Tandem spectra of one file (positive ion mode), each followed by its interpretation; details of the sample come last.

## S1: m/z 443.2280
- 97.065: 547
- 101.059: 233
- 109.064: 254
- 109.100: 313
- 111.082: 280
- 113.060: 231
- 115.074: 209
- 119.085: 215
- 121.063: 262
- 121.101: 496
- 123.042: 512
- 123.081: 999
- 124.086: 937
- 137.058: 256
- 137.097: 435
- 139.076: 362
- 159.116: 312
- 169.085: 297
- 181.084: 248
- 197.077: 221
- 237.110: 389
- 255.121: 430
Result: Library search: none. Tentative formulas, best first: C22H35O9+, score 0.48; C20H36NaO9+, score 0.10. Small ions: 111.082 C7H11O+. tR 659 s.

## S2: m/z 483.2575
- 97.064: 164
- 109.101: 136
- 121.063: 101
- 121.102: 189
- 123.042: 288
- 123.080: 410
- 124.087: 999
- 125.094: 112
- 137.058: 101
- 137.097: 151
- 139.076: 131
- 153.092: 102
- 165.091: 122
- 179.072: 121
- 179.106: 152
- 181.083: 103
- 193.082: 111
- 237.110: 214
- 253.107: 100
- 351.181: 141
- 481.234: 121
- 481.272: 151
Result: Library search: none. Tentative formulas, best first: C20H39N2O11+, score 0.09. tR 660 s.

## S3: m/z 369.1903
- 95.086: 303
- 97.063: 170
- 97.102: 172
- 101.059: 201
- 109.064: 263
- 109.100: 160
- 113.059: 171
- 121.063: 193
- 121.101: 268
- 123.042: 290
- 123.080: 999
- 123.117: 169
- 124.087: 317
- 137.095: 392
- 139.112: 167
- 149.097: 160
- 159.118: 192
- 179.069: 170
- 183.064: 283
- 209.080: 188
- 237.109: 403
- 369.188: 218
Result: Ion formula probably C17H30NaO7+. A better scan would help confirm this. tR 664 s.

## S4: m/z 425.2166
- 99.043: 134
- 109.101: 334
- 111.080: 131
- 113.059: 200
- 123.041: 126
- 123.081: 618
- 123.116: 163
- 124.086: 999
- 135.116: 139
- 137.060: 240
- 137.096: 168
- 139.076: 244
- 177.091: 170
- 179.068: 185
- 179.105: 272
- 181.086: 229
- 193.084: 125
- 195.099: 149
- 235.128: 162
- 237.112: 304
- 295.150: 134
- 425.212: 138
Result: Ion formula probably C20H34NaO8+. This spectrum alone may not be enough to confirm it. tR 671 s.

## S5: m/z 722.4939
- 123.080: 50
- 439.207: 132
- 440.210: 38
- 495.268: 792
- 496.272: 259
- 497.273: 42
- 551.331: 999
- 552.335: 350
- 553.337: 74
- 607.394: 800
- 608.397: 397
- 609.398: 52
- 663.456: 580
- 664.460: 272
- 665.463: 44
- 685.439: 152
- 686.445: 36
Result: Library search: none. Tentative formulas, best first: C37H73NO10P+, score 0.10. tR 671 s.

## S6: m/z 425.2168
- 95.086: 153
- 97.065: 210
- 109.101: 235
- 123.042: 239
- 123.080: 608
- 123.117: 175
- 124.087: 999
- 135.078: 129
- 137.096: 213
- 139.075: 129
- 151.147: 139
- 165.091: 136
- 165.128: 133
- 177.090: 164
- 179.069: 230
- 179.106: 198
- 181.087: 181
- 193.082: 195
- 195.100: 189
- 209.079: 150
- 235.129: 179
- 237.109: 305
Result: Ion formula probably C20H34NaO8+. This spectrum alone may not be enough to confirm it. tR 676 s.

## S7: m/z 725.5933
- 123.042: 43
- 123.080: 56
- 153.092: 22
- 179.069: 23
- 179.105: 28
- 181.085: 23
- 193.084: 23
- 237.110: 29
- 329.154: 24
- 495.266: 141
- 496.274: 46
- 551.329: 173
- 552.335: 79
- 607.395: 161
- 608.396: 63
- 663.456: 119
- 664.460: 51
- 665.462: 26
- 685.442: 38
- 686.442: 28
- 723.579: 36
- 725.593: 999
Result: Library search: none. No confident formula. tR 683 s.

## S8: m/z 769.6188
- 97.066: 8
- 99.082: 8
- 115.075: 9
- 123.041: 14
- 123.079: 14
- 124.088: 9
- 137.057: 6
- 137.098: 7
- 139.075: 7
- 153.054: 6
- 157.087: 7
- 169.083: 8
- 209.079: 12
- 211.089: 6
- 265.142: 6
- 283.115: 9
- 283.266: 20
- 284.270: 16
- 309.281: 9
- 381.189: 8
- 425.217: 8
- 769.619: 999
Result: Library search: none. No confident formula. Small ions: 137.098 C9H13O+. tR 684 s.

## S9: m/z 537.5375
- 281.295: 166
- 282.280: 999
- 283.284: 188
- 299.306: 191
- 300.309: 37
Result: [M+H]+ of C34H68N2O2; a weak lead is N-[2-(hexadecanoylamino)ethyl]hexadecanamide, CCCCCCCCCCCCCCCC(=O)NCCNC(=O)CCCCCCCCCCCCCCC or something close to it. tR 689 s.
Candidates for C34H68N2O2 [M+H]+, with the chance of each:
- N-[2-(hexadecanoylamino)ethyl]hexadecanamide, CCCCCCCCCCCCCCCC(=O)NCCNC(=O)CCCCCCCCCCCCCCC (68%)
- other (32%)

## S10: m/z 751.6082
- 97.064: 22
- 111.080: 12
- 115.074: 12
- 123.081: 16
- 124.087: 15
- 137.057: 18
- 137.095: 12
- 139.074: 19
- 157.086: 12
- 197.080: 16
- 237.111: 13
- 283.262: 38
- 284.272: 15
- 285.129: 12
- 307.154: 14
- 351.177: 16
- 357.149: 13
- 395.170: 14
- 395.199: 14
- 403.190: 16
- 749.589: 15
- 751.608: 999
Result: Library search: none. Tentative formulas, best first: C45H83O8+, score 0.42. tR 689 s.

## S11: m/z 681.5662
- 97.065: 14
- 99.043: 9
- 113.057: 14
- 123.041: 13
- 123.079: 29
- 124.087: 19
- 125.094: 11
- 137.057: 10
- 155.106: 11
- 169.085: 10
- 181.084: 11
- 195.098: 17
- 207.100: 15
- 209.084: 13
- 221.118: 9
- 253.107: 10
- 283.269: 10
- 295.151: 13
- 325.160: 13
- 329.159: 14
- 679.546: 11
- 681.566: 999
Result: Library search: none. No confident formula. tR 691 s.

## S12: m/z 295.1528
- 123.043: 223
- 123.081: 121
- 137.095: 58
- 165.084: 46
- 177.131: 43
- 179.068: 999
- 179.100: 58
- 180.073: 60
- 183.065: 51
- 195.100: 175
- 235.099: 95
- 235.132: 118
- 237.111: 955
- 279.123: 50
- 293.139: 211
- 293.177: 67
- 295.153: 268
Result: Ion formula probably C14H24NaO5+. tR 740 s.
Candidates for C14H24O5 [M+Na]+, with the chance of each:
- 1,2-bis[(4S)-2,2-dimethyl-1,3-dioxolan-4-yl]but-3-en-2-ol, C=CC(O)(CC1COC(C)(C)O1)C1COC(C)(C)O1 (16%)
- other (84%)

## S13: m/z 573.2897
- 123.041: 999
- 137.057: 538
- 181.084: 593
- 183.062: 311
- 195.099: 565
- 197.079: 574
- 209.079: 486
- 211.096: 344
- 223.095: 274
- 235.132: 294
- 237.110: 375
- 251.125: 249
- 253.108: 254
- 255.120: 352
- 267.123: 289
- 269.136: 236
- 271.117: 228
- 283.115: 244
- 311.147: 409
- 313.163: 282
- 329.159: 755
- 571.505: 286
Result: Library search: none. Tentative formulas, best first: C26H46NaO12+, score 0.09. tR 759 s.

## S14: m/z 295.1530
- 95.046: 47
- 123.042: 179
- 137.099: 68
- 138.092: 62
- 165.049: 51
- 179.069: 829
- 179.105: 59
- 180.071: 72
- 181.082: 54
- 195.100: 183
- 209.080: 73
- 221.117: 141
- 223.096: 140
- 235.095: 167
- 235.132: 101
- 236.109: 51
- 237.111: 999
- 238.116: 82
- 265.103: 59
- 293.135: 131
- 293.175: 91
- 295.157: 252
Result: Ion formula probably C14H24NaO5+. tR 769 s.
Candidates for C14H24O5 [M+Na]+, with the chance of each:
- 1,2-bis[(4S)-2,2-dimethyl-1,3-dioxolan-4-yl]but-3-en-2-ol, C=CC(O)(CC1COC(C)(C)O1)C1COC(C)(C)O1 (16%)
- other (84%)

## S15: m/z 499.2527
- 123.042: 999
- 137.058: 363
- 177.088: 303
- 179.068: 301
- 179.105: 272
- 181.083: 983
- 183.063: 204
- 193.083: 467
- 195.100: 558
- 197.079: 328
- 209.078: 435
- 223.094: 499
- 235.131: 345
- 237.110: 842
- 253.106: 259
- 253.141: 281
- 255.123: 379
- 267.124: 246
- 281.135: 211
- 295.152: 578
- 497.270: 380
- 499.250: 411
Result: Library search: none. Tentative formulas, best first: C23H40NaO10+, score 0.09. tR 778 s.

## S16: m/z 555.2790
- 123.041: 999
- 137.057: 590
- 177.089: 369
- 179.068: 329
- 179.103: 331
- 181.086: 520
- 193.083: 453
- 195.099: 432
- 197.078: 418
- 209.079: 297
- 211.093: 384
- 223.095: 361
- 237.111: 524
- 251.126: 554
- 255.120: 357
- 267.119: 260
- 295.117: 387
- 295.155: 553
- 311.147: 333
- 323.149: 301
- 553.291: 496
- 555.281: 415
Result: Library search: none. Tentative formulas, best first: C26H44NaO11+, score 0.09. tR 778 s.

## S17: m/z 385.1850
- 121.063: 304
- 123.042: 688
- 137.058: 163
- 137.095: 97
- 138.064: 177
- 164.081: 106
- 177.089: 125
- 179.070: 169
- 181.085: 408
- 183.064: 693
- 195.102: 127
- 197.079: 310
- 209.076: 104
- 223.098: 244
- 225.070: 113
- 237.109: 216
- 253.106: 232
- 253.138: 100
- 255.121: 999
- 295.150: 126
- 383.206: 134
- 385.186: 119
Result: Ion formula probably C17H30NaO8+. tR 783 s.

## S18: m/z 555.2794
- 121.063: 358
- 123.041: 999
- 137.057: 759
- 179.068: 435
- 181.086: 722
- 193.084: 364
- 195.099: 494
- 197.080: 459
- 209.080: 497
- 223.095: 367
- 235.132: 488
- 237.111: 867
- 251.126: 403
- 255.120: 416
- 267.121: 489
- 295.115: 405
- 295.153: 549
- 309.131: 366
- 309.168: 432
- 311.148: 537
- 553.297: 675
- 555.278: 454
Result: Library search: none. Tentative formulas, best first: C26H44NaO11+, score 0.09. tR 783 s.

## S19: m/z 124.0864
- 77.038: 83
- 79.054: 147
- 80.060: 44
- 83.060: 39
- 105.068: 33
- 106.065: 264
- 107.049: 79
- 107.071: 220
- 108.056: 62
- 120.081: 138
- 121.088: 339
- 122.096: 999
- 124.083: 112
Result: Ion formula probably C6H10N3+. A better scan would help confirm this. Some main peaks are unassigned, so the spectrum may be mixed. tR 794 s.

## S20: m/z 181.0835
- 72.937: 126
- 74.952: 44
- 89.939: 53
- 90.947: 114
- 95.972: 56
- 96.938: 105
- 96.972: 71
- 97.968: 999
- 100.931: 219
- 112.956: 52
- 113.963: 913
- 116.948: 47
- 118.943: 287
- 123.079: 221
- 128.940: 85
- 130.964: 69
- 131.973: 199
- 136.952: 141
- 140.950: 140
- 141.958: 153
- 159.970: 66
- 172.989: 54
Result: Likely inorganic or metal-containing ion. tR 802 s.

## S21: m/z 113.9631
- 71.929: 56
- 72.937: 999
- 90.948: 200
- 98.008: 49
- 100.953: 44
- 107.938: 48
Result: Likely iron adduct ion: FeC2H4NO+. tR 804 s.

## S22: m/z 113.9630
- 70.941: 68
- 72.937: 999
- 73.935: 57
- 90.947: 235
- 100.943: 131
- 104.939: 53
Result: Likely iron adduct ion: FeC2H4NO+. tR 806 s.

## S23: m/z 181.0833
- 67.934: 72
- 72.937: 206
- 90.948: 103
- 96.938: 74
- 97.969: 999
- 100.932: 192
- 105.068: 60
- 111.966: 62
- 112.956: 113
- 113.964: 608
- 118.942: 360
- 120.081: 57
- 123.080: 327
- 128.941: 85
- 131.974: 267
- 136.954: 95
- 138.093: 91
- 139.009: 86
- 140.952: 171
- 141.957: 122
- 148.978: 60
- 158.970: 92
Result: Likely inorganic or metal-containing ion. tR 812 s.

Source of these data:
Source: Homo sapiens
Mass spectrometer: maXis
Extract: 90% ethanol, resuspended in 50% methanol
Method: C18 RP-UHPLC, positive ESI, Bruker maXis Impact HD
Material: feces (swab extract)
Dataset: feeding study
MassIVE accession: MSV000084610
